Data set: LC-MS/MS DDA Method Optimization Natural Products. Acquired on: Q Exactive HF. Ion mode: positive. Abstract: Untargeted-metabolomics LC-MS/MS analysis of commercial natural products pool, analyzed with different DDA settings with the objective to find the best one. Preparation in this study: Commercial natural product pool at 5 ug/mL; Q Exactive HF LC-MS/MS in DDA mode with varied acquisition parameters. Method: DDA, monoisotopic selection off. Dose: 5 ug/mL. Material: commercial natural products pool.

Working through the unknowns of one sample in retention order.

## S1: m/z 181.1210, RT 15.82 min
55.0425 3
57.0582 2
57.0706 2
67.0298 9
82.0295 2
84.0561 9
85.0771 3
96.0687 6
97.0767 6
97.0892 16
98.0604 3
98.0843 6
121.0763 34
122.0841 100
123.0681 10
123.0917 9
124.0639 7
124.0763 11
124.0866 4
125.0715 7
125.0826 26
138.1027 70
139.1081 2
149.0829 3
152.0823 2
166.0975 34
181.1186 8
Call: Fragments with one fitting formula: 166.0975 C8H12N3O+, 138.1027 C7H12N3+, 125.0826 C5H9N4+, 125.0715 C6H9N2O+, 124.0763 C7H10NO+, 123.0917 C7H11N2+, 121.0763 C7H9N2+, 84.0561 C3H6N3+.

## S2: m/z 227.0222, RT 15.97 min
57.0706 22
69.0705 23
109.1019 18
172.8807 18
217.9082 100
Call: Reads as siloxane background ion. A better scan would help confirm this. Estimated probability 0.93.

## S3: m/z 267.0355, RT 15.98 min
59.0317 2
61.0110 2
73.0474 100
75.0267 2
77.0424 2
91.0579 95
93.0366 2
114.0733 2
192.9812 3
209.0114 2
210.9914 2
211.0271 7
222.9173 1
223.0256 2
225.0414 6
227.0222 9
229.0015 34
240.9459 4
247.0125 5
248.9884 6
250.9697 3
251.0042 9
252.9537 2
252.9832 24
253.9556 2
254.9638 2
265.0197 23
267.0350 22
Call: Reads as metal adduct ion. A better scan would help confirm this. Estimated probability 0.95.

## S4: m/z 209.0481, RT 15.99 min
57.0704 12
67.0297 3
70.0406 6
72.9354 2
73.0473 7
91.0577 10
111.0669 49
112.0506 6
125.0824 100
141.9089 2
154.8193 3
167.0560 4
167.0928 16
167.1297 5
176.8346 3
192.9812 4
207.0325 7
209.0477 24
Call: Reads as metal adduct ion. A better scan would help confirm this. Estimated probability 0.95.

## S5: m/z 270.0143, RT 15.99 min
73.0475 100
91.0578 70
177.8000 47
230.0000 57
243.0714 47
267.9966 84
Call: Reads as siloxane background ion. A better scan would help confirm this. Estimated probability 0.93.
